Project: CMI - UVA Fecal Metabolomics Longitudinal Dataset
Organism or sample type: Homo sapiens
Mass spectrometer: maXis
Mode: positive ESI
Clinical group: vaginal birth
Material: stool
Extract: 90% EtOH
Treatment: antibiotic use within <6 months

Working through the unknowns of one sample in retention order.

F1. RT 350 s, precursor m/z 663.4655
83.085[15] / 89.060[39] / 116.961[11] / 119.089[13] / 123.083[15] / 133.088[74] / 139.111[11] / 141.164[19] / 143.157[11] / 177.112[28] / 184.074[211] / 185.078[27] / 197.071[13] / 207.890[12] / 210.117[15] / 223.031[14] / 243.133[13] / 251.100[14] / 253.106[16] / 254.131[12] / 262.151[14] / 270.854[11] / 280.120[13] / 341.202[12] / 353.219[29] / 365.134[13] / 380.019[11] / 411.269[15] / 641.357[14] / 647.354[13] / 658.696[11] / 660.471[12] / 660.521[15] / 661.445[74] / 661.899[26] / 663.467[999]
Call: Fragments with one fitting formula: 141.164 C10H21+, 133.088 C6H13O3+, 89.060 C4H9O2+, 83.085 C6H11+. No confident formula. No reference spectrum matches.

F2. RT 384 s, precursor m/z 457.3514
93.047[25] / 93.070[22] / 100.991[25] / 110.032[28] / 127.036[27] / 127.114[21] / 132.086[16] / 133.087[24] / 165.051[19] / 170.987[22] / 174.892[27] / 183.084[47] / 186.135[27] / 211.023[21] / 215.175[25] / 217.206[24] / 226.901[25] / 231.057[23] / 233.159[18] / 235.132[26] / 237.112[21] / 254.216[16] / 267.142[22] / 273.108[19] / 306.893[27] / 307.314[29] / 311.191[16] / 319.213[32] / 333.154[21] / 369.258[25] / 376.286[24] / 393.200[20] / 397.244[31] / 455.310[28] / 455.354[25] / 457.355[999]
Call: Fragments with one fitting formula: 133.087 C6H13O3+, 93.070 C7H9+. No confident formula. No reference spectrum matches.

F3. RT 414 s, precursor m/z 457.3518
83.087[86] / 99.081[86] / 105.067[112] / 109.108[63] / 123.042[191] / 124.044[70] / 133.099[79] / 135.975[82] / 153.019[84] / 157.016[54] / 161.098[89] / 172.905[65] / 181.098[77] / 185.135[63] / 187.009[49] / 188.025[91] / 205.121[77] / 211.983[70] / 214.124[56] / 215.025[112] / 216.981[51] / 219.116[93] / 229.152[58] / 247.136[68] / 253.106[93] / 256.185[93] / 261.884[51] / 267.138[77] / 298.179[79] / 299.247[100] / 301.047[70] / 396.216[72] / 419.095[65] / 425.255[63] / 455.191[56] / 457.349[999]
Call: Fragments with one fitting formula: 99.081 C6H11O+, 83.087 C6H11+. No confident formula. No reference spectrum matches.
